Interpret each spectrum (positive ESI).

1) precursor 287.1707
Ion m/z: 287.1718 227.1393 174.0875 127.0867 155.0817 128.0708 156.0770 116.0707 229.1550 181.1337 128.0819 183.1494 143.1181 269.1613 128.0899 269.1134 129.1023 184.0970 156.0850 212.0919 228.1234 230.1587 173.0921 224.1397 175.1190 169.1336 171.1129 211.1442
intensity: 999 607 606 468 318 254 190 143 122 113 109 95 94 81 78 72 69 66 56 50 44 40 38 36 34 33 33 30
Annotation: Candidate ion formulas, none certain: C12H23N4O4+, score 0.64. The first would be C12H22N4O4 as [M+H]+. If C12H23N4O4+: peaks explained: 269.1613 C12H21N4O3+, 229.1550 C11H21N2O3+, 228.1234 C11H18NO4+, 227.1393 C11H19N2O3+, 224.1397 C11H18N3O2+, 212.0919 C10H14NO4+, 211.1442 C11H19N2O2+, 184.0970 C9H14NO3+, 183.1494 C10H19N2O+, 181.1337 C10H17N2O+, 175.1190 C6H15N4O2+, 174.0875 C6H12N3O3+, 173.0921 C7H13N2O3+, 171.1129 C8H15N2O2+, 169.1336 C9H17N2O+, 156.0770 C6H10N3O2+, 155.0817 C7H11N2O2+, 143.1181 C7H15N2O+, 128.0819 C5H10N3O+, 128.0708 C6H10NO2+, 127.0867 C6H11N2O+, 116.0707 C5H10NO2+. Mass differences fit H2O to 269.1613. RT 0.9 min.

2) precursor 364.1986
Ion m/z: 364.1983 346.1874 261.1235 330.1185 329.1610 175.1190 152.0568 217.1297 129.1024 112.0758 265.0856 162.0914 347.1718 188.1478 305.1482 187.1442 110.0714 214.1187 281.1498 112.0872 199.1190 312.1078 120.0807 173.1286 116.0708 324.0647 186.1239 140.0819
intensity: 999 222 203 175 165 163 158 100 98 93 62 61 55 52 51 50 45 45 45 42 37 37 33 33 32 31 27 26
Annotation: [M+H]+ of C17H25N5O4; a weak lead is CC(=O)NC(Cc1ccccc1)C(=O)NC(CCCN=C(N)N)C(=O)O or something close to it. RT 1.0 min.
Peak formulas, by exact mass: m/z 110.0714 C5H8N3+; m/z 112.0758 C6H10NO+; m/z 112.0872 C5H10N3+; m/z 116.0708 C5H10NO2+; m/z 140.0819 C6H10N3O+; m/z 152.0568 C5H6N5O+; m/z 162.0914 C10H12NO+; m/z 173.1286 C8H17N2O2+ loss of C9H9N3O2; m/z 175.1190 C6H15N4O2+ loss of C11H11NO2; m/z 186.1239 C8H16N3O2+ loss of C9H10N2O2; m/z 187.1442 C9H19N2O2+ loss of C8H7N3O2; m/z 199.1190 C8H15N4O2+ loss of C9H11NO2; m/z 214.1187 C9H16N3O3+ loss of C8H10N2O; m/z 217.1297 C8H17N4O3+ loss of C9H9NO; m/z 261.1235 C14H17N2O3+ loss of C3H9N3O; m/z 281.1498 C14H21N2O4+ loss of C3H5N3; m/z 305.1482 C14H19N5O3+•; m/z 329.1610 C17H21N4O3+ loss of H2O + NH3; m/z 346.1874 C17H24N5O3+ loss of H2O; m/z 347.1718 C17H23N4O4+ loss of NH3; m/z 364.1983 precursor
Structure candidates for C17H25N5O4 [M+H]+, most likely first: 16% CC(=O)NC(Cc1ccccc1)C(=O)NC(CCCN=C(N)N)C(=O)O; 84% other

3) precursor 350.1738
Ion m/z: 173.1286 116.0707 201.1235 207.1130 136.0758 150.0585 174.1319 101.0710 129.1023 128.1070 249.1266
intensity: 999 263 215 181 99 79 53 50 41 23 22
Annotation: Likely formula C14H27N3O5S ([M+H]+, ion C14H28N3O5S+). Likely class: Carboxylic acids and derivatives. RT 1.0 min.
Peak formulas, by exact mass: m/z 101.0710 C4H9N2O+; m/z 116.0707 C5H10NO2+; m/z 136.0758 C8H10NO+; m/z 150.0585 C5H12NO2S+; m/z 173.1286 C8H17N2O2+ loss of C6H11NO3S; m/z 201.1235 C9H17N2O3+ loss of C5H11NO2S; m/z 207.1130 C11H15N2O2+ loss of C3H13NO3S
Structure candidates for C14H27N3O5S [M+H]+, most likely first: 15% Thr-Val-Met, CSCCC(NC(=O)C(NC(=O)C(N)C(C)O)C(C)C)C(=O)O; 85% other

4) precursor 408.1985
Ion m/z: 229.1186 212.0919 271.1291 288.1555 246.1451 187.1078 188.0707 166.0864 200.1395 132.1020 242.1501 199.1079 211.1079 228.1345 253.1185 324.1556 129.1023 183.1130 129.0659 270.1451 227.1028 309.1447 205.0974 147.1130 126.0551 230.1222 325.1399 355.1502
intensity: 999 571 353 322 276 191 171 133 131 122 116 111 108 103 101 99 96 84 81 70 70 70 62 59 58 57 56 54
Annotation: Likely formula C16H29N3O9 ([M+H]+, ion C16H30N3O9+). RT 1.0 min.
Peak formulas, by exact mass: m/z 126.0551 C6H8NO2+; m/z 129.0659 C5H9N2O2+; m/z 132.1020 C6H14NO2+; m/z 147.1130 C6H15N2O2+; m/z 166.0864 C9H12NO2+; m/z 183.1130 C9H15N2O2+; m/z 187.1078 C8H15N2O3+; m/z 188.0707 C11H10NO2+; m/z 199.1079 C9H15N2O3+; m/z 200.1395 C9H18N3O2+; m/z 205.0974 C11H13N2O2+; m/z 211.1079 C10H15N2O3+ loss of C6H15NO6; m/z 212.0919 C10H14NO4+ loss of C6H16N2O5; m/z 227.1028 C10H15N2O4+ loss of C6H15NO5; m/z 228.1345 C10H18N3O3+ loss of C6H12O6; m/z 229.1186 C10H17N2O4+ loss of C6H13NO5; m/z 242.1501 C11H20N3O3+ loss of C5H10O6; m/z 246.1451 C10H20N3O4+ loss of C6H10O5; m/z 270.1451 C12H20N3O4+ loss of C4H10O5; m/z 271.1291 C12H19N2O5+ loss of C4H11NO4; m/z 288.1555 C12H22N3O5+ loss of C4H8O4; m/z 309.1447 C15H21N2O5+ loss of CH9NO4; m/z 324.1556 C15H22N3O5+ loss of CH8O4; m/z 325.1399 C15H21N2O6+ loss of CH9NO3; m/z 355.1502 C16H23N2O7+ loss of 2 H2O + NH3

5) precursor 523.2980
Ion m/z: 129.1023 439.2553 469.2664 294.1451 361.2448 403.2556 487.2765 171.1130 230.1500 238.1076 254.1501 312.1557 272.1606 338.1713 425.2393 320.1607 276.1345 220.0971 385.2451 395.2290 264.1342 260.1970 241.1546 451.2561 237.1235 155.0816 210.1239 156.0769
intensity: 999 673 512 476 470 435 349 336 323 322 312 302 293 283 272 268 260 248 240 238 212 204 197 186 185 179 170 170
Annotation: Ion formula probably C22H43N4O10+. RT 1.0 min.
Peak formulas, by exact mass: m/z 155.0816 C7H11N2O2+; m/z 156.0769 C6H10N3O2+; m/z 171.1130 C8H15N2O2+; m/z 210.1239 C10H16N3O2+; m/z 220.0971 C12H14NO3+; m/z 230.1500 C10H20N3O3+; m/z 237.1235 C12H17N2O3+; m/z 238.1076 C12H16NO4+; m/z 241.1546 C12H21N2O3+; m/z 254.1501 C12H20N3O3+; m/z 260.1970 C12H26N3O3+; m/z 264.1342 C13H18N3O3+; m/z 272.1606 C12H22N3O4+; m/z 276.1345 C14H18N3O3+; m/z 361.2448 C16H33N4O5+ loss of C6H10O5; m/z 403.2556 C18H35N4O6+ loss of C4H8O4; m/z 451.2561 C22H35N4O6+ loss of H8O4; m/z 469.2664 C22H37N4O7+ loss of 3 H2O; m/z 487.2765 C22H39N4O8+ loss of 2 H2O

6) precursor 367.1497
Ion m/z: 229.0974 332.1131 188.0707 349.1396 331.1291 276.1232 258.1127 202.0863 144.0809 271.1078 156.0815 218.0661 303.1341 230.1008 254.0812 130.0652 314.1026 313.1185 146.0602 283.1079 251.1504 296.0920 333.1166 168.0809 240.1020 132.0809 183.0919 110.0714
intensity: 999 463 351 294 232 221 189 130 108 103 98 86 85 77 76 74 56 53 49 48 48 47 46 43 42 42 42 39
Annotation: Likely 1-beta-D-Glucopyranosyl-L-tryptophan, NC(Cc1cn(C2OC(CO)C(O)C(O)C2O)c2ccccc12)C(=O)O or a close isomer (C17H22N2O7, [M+H]+). RT 1.0 min.
Peak formulas, by exact mass: m/z 130.0652 C9H8N+; m/z 132.0809 C9H10N+; m/z 144.0809 C10H10N+; m/z 146.0602 C9H8NO+; m/z 156.0815 C11H10N+; m/z 168.0809 C12H10N+ loss of C5H13NO7; m/z 183.0919 C12H11N2+ loss of C5H12O7; m/z 188.0707 C11H10NO2+ loss of C6H13NO5; m/z 202.0863 C12H12NO2+ loss of C5H11NO5; m/z 218.0661 C8H12NO6+ loss of C9H11NO; m/z 229.0974 C13H13N2O2+ loss of C4H10O5; m/z 240.1020 C15H14NO2+ loss of C2H9NO5; m/z 254.0812 C15H12NO3+ loss of C2H11NO4; m/z 258.1127 C15H16NO3+ loss of C2H7NO4; m/z 271.1078 C15H15N2O3+ loss of C2H8O4; m/z 276.1232 C15H18NO4+ loss of C2H5NO3; m/z 283.1079 C16H15N2O3+ loss of CH8O4; m/z 296.0920 C17H14NO4+ loss of H9NO3; m/z 303.1341 C16H19N2O4+ loss of CH2O2 + H2O; m/z 313.1185 C17H17N2O4+ loss of 3 H2O; m/z 314.1026 C17H16NO5+ loss of 2 H2O + NH3; m/z 331.1291 C17H19N2O5+ loss of 2 H2O; m/z 332.1131 C17H18NO6+ loss of H2O + NH3; m/z 349.1396 C17H21N2O6+ loss of H2O
Structure candidates for C17H22N2O7 [M+H]+, most likely first: 30% Tryptophan 2-C-mannoside, NC(Cc1c(C2OC(CO)C(O)C(O)C2O)[nH]c2ccccc12)C(=O)O; 22% 1-beta-D-Glucopyranosyl-L-tryptophan, NC(Cc1cn(C2OC(CO)C(O)C(O)C2O)c2ccccc12)C(=O)O; 3% O=C(O)C1Cc2c([nH]c3ccccc23)C(C(O)C(O)C(O)C(O)CO)N1; 45% other

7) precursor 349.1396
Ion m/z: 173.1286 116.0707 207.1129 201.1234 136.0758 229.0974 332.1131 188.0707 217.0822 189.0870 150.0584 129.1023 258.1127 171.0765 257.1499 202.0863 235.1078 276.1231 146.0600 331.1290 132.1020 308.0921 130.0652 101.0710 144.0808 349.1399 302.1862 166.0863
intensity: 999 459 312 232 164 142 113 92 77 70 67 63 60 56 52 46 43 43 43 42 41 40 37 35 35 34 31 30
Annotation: Composition C17H21N2O6+; not identified further. RT 1.0 min.
Peak formulas, by exact mass: m/z 116.0707 C5H10NO2+; m/z 132.1020 C6H14NO2+; m/z 136.0758 C8H10NO+; m/z 146.0600 C9H8NO+; m/z 171.0765 C7H11N2O3+ loss of C10H10O3; m/z 188.0707 C11H10NO2+ loss of C6H11NO4; m/z 189.0870 C7H13N2O4+ loss of C10H8O2; m/z 201.1234 C9H17N2O3+ loss of C8H4O3; m/z 202.0863 C12H12NO2+ loss of C5H9NO4; m/z 207.1129 C11H15N2O2+ loss of C6H6O4; m/z 217.0822 C8H13N2O5+ loss of C9H8O; m/z 229.0974 C13H13N2O2+ loss of C4H8O4; m/z 235.1078 C12H15N2O3+ loss of C5H6O3; m/z 258.1127 C15H16NO3+ loss of C2H5NO3; m/z 276.1231 C15H18NO4+ loss of C2H3NO2; m/z 331.1290 C17H19N2O5+ loss of H2O; m/z 332.1131 C17H18NO6+ loss of NH3; m/z 349.1399 precursor

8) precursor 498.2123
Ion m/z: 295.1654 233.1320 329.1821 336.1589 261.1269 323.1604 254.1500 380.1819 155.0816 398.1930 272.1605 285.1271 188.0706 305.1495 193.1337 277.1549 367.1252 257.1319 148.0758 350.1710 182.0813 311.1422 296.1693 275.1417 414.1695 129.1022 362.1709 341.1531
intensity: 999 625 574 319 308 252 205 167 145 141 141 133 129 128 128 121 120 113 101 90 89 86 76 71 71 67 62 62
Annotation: Ion formula probably C19H36N3O10S+. RT 1.0 min.
Peak formulas, by exact mass: m/z 148.0758 C9H10NO+; m/z 155.0816 C7H11N2O2+; m/z 182.0813 C9H12NO3+; m/z 188.0706 C11H10NO2+; m/z 193.1337 C11H17N2O+; m/z 254.1500 C12H20N3O3+; m/z 257.1319 C12H21N2O2S+; m/z 272.1605 C12H22N3O4+; m/z 275.1417 C12H23N2O3S+; m/z 285.1271 C13H21N2O3S+; m/z 295.1654 C15H23N2O4+; m/z 305.1495 C16H21N2O4+ loss of C3H15NO6S; m/z 323.1604 C16H23N2O5+ loss of C3H13NO5S; m/z 329.1821 C13H29O9+ loss of C6H7N3OS; m/z 336.1589 C13H26N3O5S+ loss of C6H10O5; m/z 341.1531 C16H25N2O4S+ loss of C3H11NO6; m/z 350.1710 C17H24N3O5+ loss of C2H12O5S; m/z 362.1709 C18H24N3O5+ loss of CH12O5S; m/z 380.1819 C18H26N3O6+ loss of CH10O4S; m/z 398.1930 C18H28N3O7+ loss of CH8O3S; m/z 414.1695 C18H28N3O6S+ loss of CH8O4

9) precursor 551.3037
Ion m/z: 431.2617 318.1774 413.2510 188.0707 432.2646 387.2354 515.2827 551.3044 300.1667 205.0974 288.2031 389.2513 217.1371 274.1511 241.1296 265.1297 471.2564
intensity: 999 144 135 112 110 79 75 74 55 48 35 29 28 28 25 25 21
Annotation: Not annotated. RT 1.0 min.

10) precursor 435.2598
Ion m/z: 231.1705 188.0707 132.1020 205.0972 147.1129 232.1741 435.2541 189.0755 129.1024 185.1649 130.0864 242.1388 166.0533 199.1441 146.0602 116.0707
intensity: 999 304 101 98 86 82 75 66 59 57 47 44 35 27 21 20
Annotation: Ion formula probably C22H35N4O5+. RT 1.1 min.
Peak formulas, by exact mass: m/z 130.0864 C6H12NO2+; m/z 132.1020 C6H14NO2+; m/z 147.1129 C6H15N2O2+; m/z 185.1649 C10H21N2O+; m/z 188.0707 C11H10NO2+; m/z 205.0972 C11H13N2O2+; m/z 231.1705 C11H23N2O3+; m/z 242.1388 C12H20NO4+ loss of C10H15N3O

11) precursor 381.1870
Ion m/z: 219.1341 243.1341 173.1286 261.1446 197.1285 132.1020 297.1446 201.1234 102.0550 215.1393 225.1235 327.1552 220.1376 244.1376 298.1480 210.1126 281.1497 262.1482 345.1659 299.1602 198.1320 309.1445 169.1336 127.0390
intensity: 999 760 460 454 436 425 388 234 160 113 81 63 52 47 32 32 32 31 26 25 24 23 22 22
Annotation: Likely formula C15H28N2O9 ([M+H]+, ion C15H29N2O9+). Likely class: Carboxylic acids and derivatives. RT 1.1 min.
Peak formulas, by exact mass: m/z 102.0550 C4H8NO2+; m/z 132.1020 C6H14NO2+; m/z 173.1286 C8H17N2O2+; m/z 197.1285 C10H17N2O2+ loss of C5H12O7; m/z 201.1234 C9H17N2O3+ loss of C6H12O6; m/z 215.1393 C10H19N2O3+ loss of C5H10O6; m/z 219.1341 C9H19N2O4+ loss of C6H10O5; m/z 243.1341 C11H19N2O4+ loss of C4H10O5; m/z 261.1446 C11H21N2O5+ loss of C4H8O4; m/z 297.1446 C14H21N2O5+ loss of CH8O4; m/z 327.1552 C15H23N2O6+ loss of 3 H2O

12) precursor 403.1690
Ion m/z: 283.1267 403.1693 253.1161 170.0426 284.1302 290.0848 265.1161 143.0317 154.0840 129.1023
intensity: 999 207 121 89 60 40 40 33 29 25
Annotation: Likely formula C15H28N2O9 ([M+Na]+, ion C15H28N2NaO9+). RT 1.1 min.
Peak formulas, by exact mass: m/z 170.0426 C5H9NNaO4+; m/z 253.1161 C10H18N2NaO4+ loss of C5H10O5; m/z 283.1267 C11H20N2NaO5+ loss of C4H8O4; m/z 290.0848 C9H17NNaO8+ loss of C6H11NO; m/z 403.1693 precursor

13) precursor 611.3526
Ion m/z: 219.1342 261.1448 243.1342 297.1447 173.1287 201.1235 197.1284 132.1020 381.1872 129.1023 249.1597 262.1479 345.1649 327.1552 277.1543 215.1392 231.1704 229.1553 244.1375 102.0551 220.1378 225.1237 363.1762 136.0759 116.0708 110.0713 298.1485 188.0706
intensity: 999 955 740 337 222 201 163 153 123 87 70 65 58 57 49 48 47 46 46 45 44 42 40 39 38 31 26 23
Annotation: Candidate ion formulas, none certain: C31H51N2O10+, score 0.10. Low-mass fragments fit 173.1287 C8H17N2O2+, 132.1020 C6H14NO2+. RT 1.1 min.

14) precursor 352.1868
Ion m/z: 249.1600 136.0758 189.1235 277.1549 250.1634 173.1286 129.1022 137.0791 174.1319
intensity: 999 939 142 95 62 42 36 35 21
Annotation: [M+H]+ of C17H25N3O5; a weak lead is Tyr-Leu-Gly, CC(C)CC(NC(=O)C(N)Cc1ccc(O)cc1)C(=O)NCC(=O)O or something close to it. RT 1.1 min.
Peak formulas, by exact mass: m/z 136.0758 C8H10NO+; m/z 173.1286 C8H17N2O2+ loss of C9H9NO3; m/z 189.1235 C8H17N2O3+ loss of C9H9NO2; m/z 249.1600 C14H21N2O2+ loss of C3H5NO3; m/z 277.1549 C15H21N2O3+ loss of C2H5NO2
Structure candidates for C17H25N3O5 [M+H]+, most likely first: 40% Tyr-Leu-Gly, CC(C)CC(NC(=O)C(N)Cc1ccc(O)cc1)C(=O)NCC(=O)O; 11% Tyr-Ile-Gly, CCC(C)C(NC(=O)C(N)Cc1ccc(O)cc1)C(=O)NCC(=O)O; 49% other

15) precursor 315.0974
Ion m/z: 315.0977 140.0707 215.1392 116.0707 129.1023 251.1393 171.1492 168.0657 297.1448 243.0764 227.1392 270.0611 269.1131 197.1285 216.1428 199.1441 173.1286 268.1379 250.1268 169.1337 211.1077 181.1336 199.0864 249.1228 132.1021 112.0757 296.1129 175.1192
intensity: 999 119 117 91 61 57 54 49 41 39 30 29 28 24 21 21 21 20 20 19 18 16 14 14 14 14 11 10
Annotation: Low-mass fragments fit 173.1286 C8H17N2O2+, 168.0657 C8H10NO3+, 140.0707 C7H10NO2+, 132.1021 C6H14NO2+, 116.0707 C5H10NO2+, 112.0757 C6H10NO+. RT 1.1 min.

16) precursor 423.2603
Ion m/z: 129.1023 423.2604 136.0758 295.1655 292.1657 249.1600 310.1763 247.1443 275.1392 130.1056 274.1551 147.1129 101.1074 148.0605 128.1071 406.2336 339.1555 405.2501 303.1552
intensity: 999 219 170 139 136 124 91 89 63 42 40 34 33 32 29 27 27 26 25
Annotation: [M+H]+ of C21H34N4O5; a weak lead is Lys-Tyr-Leu, CC(C)CC(NC(=O)C(Cc1ccc(O)cc1)NC(=O)C(N)CCCCN)C(=O)O or something close to it. Likely class: Polypeptides. RT 1.2 min.
Peak formulas, by exact mass: m/z 136.0758 C8H10NO+; m/z 247.1443 C14H19N2O2+ loss of C7H16N2O3; m/z 249.1600 C14H21N2O2+ loss of C7H14N2O3; m/z 274.1551 C15H20N3O2+ loss of C6H15NO3; m/z 275.1392 C15H19N2O3+ loss of C6H16N2O2; m/z 292.1657 C15H22N3O3+ loss of C6H13NO2; m/z 295.1655 C15H23N2O4+ loss of C6H12N2O; m/z 310.1763 C15H24N3O4+ loss of C6H11NO; m/z 423.2604 precursor

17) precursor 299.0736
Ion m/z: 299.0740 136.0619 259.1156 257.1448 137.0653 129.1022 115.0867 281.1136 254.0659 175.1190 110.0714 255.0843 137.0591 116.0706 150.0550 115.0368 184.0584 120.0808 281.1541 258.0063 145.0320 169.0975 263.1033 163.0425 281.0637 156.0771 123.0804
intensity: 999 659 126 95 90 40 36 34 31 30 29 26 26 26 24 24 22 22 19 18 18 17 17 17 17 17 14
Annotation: Low-mass fragments fit 136.0619 C5H6N5+, 115.0867 C5H11N2O+. RT 1.2 min.

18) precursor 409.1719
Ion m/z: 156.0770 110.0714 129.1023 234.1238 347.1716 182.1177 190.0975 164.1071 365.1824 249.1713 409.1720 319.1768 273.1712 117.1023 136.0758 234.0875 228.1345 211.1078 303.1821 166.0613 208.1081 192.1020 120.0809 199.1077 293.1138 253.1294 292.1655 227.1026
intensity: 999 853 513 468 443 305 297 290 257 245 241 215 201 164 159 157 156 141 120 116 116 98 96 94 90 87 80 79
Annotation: Candidate ion formulas, none certain: C18H25N4O7+, score 0.75. The first would be C18H24N4O7 as [M+H]+. If C18H25N4O7+: assigned ions: 365.1824 C17H25N4O5+, 347.1716 C17H23N4O4+, 319.1768 C16H23N4O3+, 303.1821 C16H23N4O2+, 293.1138 C14H17N2O5+, 292.1655 C15H22N3O3+, 273.1712 C15H21N4O+, 249.1713 C13H21N4O+, 234.1238 C12H16N3O2+, 234.0875 C11H12N3O3+, 228.1345 C10H18N3O3+, 227.1026 C10H15N2O4+, 211.1078 C10H15N2O3+, 208.1081 C10H14N3O2+, 199.1077 C9H15N2O3+, 190.0975 C10H12N3O+, 182.1177 C10H16NO2+, 166.0613 C7H8N3O2+, 164.1071 C10H14NO+, 156.0770 C6H10N3O2+, 136.0758 C8H10NO+, 117.1023 C5H13N2O+, 110.0714 C5H8N3+. Mass differences fit CO2 to 365.1824. RT 1.2 min.

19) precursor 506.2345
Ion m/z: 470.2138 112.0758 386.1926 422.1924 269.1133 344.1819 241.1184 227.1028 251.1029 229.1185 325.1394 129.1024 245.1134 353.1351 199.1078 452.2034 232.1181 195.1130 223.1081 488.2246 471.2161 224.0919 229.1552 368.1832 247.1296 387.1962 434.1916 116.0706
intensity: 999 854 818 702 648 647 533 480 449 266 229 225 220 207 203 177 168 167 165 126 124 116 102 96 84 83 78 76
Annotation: Likely formula C21H35N3O11 ([M+H]+, ion C21H36N3O11+). RT 1.2 min.
Peak formulas, by exact mass: m/z 112.0758 C6H10NO+; m/z 116.0706 C5H10NO2+; m/z 195.1130 C10H15N2O2+; m/z 199.1078 C9H15N2O3+; m/z 223.1081 C11H15N2O3+; m/z 224.0919 C11H14NO4+; m/z 227.1028 C10H15N2O4+; m/z 229.1185 C10H17N2O4+; m/z 229.1552 C11H21N2O3+; m/z 232.1181 C10H18NO5+; m/z 241.1184 C11H17N2O4+; m/z 245.1134 C10H17N2O5+; m/z 247.1296 C10H19N2O5+; m/z 251.1029 C12H15N2O4+; m/z 269.1133 C12H17N2O5+; m/z 325.1394 C15H21N2O6+ loss of C6H15NO5; m/z 344.1819 C15H26N3O6+ loss of C6H10O5; m/z 386.1926 C17H28N3O7+ loss of C4H8O4; m/z 422.1924 C20H28N3O7+ loss of CH8O4; m/z 434.1916 C21H28N3O7+ loss of H8O4; m/z 452.2034 C21H30N3O8+ loss of 3 H2O; m/z 470.2138 C21H32N3O9+ loss of 2 H2O; m/z 488.2246 C21H34N3O10+ loss of H2O

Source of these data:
Source: Mitsuaria sp. BK037
Instrument: Q Exactive
Material: culture supernatant
Medium: R2A
Extract: methanol-water (1:1)
Strain: Mitsuaria sp. BK037
Method: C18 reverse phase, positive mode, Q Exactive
Title: Populus trees 153 microbial isolates
Tags: Populus tree, Plant-microbiome
